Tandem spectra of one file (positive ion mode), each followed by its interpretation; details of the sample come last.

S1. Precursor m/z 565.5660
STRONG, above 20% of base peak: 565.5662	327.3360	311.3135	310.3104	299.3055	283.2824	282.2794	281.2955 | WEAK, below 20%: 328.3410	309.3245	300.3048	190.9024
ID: Likely N-[2-(hexadecanoylamino)ethyl]octadecanamide, CCCCCCCCCCCCCCCCCC(=O)NCCNC(=O)CCCCCCCCCCCCCCC or a close isomer (C36H72N2O2, [M+H]+). RT = 9.5 min.
Peaks: m/z 281.2955 C18H37N2+ | m/z 282.2794 C18H36NO+ | m/z 299.3055 C18H39N2O+ | m/z 309.3245 C20H41N2+ | m/z 310.3104 C20H40NO+ | m/z 327.3360 C20H43N2O+ | m/z 565.5662 C36H73N2O2+ (precursor)
Ranked candidates for C36H72N2O2 [M+H]+: N-[2-(hexadecanoylamino)ethyl]octadecanamide, CCCCCCCCCCCCCCCCCC(=O)NCCNC(=O)CCCCCCCCCCCCCCC: 72% | other: 28%

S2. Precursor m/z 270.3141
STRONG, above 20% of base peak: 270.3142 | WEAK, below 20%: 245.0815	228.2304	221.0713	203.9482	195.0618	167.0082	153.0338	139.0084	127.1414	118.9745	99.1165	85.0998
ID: Ion formula C18H40N+; adduct and structure open. RT = 5.2 min

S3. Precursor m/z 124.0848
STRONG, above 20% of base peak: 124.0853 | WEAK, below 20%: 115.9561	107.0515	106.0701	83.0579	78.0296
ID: Tentative composition C4H11N3Na+. This scan alone may not settle the call. RT = 8.1 min

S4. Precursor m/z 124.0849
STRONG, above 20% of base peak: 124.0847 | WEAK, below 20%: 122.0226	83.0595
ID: Ion C4H11N3Na+, likely [M+Na]+ of C4H11N3; structure open. This scan alone may not settle the call. RT = 8.0 min.
Peaks: m/z 83.0595 C4H7N2+ (loss of H4NNa) | m/z 124.0847 C4H11N3Na+ (precursor)

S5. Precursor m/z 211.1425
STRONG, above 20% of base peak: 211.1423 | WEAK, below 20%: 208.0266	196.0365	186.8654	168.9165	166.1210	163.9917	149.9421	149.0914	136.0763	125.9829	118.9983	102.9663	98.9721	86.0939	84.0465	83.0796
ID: Ion formula C11H19N2O2+; adduct and structure open. This scan alone may not settle the call. RT = 4.7 min

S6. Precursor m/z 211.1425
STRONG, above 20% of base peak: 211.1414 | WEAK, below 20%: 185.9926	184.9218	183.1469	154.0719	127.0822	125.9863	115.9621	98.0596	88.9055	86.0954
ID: Losses from the precursor: CO to 183.1469. Fragments with one fitting formula: 86.0954 C5H12N+. Commonly read as 86.0954 (leucine or isoleucine immonium), though other structures fit. No confident formula. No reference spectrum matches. RT = 4.6 min

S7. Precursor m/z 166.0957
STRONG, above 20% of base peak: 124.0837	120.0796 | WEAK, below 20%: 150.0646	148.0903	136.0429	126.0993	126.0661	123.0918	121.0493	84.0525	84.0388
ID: Losses from the precursor: C2H2O to 124.0837. Fragments with one fitting formula: 123.0918 C7H11N2+. No confident formula. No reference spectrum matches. RT = 9.1 min

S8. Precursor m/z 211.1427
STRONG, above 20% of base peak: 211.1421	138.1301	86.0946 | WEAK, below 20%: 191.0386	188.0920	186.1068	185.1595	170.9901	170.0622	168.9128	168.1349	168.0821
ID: Ion formula C11H19N2O2+; adduct and structure open. This scan alone may not settle the call. Much of the strong signal is not assigned to this ion. RT = 5.7 min

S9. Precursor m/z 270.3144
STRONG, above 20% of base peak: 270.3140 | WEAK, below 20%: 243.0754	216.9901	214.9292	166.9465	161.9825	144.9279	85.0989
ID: Tentative composition C18H40N+. RT = 5.3 min

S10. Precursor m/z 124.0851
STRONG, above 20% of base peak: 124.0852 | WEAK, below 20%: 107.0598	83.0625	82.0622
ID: Tentative composition C4H11N3Na+. This scan alone may not settle the call. RT = 8.1 min

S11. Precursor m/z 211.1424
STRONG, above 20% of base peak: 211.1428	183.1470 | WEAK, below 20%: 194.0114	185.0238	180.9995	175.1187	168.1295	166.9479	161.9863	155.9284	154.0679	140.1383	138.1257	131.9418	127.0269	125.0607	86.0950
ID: Ion formula C11H19N2O2+; adduct and structure open. This scan alone may not settle the call. RT = 5.0 min

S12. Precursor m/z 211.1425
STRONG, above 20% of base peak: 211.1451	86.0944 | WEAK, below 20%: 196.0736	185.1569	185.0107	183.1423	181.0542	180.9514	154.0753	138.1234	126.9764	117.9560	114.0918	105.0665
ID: Ion formula C11H19N2O2+; adduct and structure open. This scan alone may not settle the call. RT = 4.5 min

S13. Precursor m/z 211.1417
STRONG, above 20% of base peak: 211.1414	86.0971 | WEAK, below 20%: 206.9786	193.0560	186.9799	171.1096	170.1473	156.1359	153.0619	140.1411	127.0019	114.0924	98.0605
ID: Fragments with one fitting formula: 86.0971 C5H12N+. Commonly read as 86.0971 (leucine or isoleucine immonium), though other structures fit. No confident formula. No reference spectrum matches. RT = 5.5 min

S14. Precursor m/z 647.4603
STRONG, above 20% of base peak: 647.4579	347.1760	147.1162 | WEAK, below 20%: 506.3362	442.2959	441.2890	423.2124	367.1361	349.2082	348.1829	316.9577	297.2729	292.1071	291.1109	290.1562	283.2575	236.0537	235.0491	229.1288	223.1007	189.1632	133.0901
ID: Ion C42H64O3P+, likely [M+H]+ of C42H63O3P; structure open. Likely class: Benzene and substituted derivatives. This scan alone may not settle the call. RT = 9.4 min.
Peaks: m/z 147.1162 C11H15+ | m/z 189.1632 C14H21+ | m/z 348.1829 C20H29O3P+• | m/z 647.4579 C42H64O3P+ (precursor)
Ranked candidates for C42H63O3P [M+H]+: Irgafos 168, CC(C)(C)c1ccc(OP(Oc2ccc(C(C)(C)C)cc2C(C)(C)C)Oc2ccc(C(C)(C)C)cc2C(C)(C)C)c(C(C)(C)C)c1: 30% | tris(3,5-ditert-butylphenyl) phosphite, CC(C)(C)c1cc(OP(Oc2cc(C(C)(C)C)cc(C(C)(C)C)c2)Oc2cc(C(C)(C)C)cc(C(C)(C)C)c2)cc(C(C)(C)C)c1: 6% | other: 64%

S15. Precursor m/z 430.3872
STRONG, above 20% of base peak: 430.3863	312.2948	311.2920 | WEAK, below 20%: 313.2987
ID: [M]+ of C25H52NO4; a weak lead is bis(2-hydroxyethyl)-methyl-(2-octadecanoyloxyethyl)azanium, CCCCCCCCCCCCCCCCCC(=O)OCC[N+](C)(CCO)CCO or something close to it. RT = 5.4 min.
Peaks: m/z 311.2920 C20H39O2+ (loss of C5H13NO2) | m/z 430.3863 C25H52NO4+ (precursor)
Ranked candidates: bis(2-hydroxyethyl)-methyl-(2-octadecanoyloxyethyl)azanium, CCCCCCCCCCCCCCCCCC(=O)OCC[N+](C)(CCO)CCO as [M]+: 62% | 2-(2-prop-2-enoxyethoxy)ethyl octadecanoate, C=CCOCCOCCOC(=O)CCCCCCCCCCCCCCCCC as [M+NH4]+: 4% | 2-[2-[2-(methylamino)ethoxy]ethoxy]ethyl octadecanoate, CCCCCCCCCCCCCCCCCC(=O)OCCOCCOCCNC as [M+H]+: 3% | other: 31%

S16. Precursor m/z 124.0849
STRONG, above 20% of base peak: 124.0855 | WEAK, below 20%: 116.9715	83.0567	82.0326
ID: Tentative composition C4H11N3Na+. This scan alone may not settle the call. RT = 7.9 min.
Peaks: m/z 83.0567 C2H8N2Na+ (loss of C2H3N) | m/z 124.0855 C4H11N3Na+ (precursor)

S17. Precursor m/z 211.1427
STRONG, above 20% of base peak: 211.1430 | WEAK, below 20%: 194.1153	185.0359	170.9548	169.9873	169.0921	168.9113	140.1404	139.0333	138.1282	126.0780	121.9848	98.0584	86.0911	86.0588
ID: Ion formula C11H19N2O2+; adduct and structure open. This scan alone may not settle the call. RT = 4.7 min

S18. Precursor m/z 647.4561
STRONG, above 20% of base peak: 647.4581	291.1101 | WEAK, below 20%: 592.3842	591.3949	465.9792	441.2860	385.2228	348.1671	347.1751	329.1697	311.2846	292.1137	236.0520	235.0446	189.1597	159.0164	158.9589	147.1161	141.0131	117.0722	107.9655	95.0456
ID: Ion formula C42H64O3P+; adduct and structure open. This scan alone may not settle the call. RT = 9.4 min

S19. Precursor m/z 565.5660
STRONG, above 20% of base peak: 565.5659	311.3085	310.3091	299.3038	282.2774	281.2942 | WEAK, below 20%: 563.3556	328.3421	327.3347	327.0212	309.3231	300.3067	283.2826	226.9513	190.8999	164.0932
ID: Likely N-[2-(hexadecanoylamino)ethyl]octadecanamide, CCCCCCCCCCCCCCCCCC(=O)NCCNC(=O)CCCCCCCCCCCCCCC or a close isomer (C36H72N2O2, [M+H]+). RT = 9.5 min.
Peaks: m/z 281.2942 C18H37N2+ | m/z 282.2774 C18H36NO+ | m/z 299.3038 C18H39N2O+ | m/z 309.3231 C20H41N2+ | m/z 310.3091 C20H40NO+ | m/z 327.3347 C20H43N2O+ | m/z 565.5659 C36H73N2O2+ (precursor)
Ranked candidates for C36H72N2O2 [M+H]+: N-[2-(hexadecanoylamino)ethyl]octadecanamide, CCCCCCCCCCCCCCCCCC(=O)NCCNC(=O)CCCCCCCCCCCCCCC: 72% | other: 28%

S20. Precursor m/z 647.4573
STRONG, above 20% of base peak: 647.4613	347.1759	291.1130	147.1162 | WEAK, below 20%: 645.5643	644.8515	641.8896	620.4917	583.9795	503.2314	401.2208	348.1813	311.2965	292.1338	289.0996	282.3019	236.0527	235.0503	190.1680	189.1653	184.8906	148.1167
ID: Ion C42H64O3P+, likely [M+H]+ of C42H63O3P; structure open. Likely class: Benzene and substituted derivatives. This scan alone may not settle the call. RT = 9.4 min.
Peaks: m/z 147.1162 C11H15+ | m/z 235.0503 C12H12O3P+ | m/z 291.1130 C16H20O3P+ | m/z 401.2208 C24H34O3P+ | m/z 647.4613 C42H64O3P+ (precursor)
Ranked candidates for C42H63O3P [M+H]+: Irgafos 168, CC(C)(C)c1ccc(OP(Oc2ccc(C(C)(C)C)cc2C(C)(C)C)Oc2ccc(C(C)(C)C)cc2C(C)(C)C)c(C(C)(C)C)c1: 30% | tris(3,5-ditert-butylphenyl) phosphite, CC(C)(C)c1cc(OP(Oc2cc(C(C)(C)C)cc(C(C)(C)C)c2)Oc2cc(C(C)(C)C)cc(C(C)(C)C)c2)cc(C(C)(C)C)c1: 6% | other: 64%

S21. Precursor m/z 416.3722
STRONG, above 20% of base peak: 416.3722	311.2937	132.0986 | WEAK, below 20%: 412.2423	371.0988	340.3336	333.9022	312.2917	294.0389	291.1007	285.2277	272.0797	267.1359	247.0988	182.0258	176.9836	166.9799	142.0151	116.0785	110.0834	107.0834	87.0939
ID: Tentative composition C24H50NO4+. Much of the strong signal is not assigned to this ion. RT = 5.3 min

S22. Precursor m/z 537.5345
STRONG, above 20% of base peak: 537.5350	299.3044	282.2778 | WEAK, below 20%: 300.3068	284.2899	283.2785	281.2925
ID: [M+H]+ of C34H68N2O2; a weak lead is N-[2-(hexadecanoylamino)ethyl]hexadecanamide, CCCCCCCCCCCCCCCC(=O)NCCNC(=O)CCCCCCCCCCCCCCC or something close to it. Likely class: Fatty Acyls. This scan alone may not settle the call. RT = 7.5 min.
Peaks: m/z 281.2925 C18H37N2+ | m/z 282.2778 C18H36NO+ | m/z 299.3044 C18H39N2O+ | m/z 537.5350 C34H69N2O2+ (precursor)
Ranked candidates for C34H68N2O2 [M+H]+: N-[2-(hexadecanoylamino)ethyl]hexadecanamide, CCCCCCCCCCCCCCCC(=O)NCCNC(=O)CCCCCCCCCCCCCCC: 63% | other: 37%

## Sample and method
Source given for the study: Homo sapiens
MS platform: maXis
Strain: Bifidobacterium longum subsp. longum 1-6B
Setting: anaerobic
Extract: SPE, 100% methanol elution
Method: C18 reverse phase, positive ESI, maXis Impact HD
Material: culture supernatant
Medium: brain heart infusion broth
Project: HMP cultures full set
Repository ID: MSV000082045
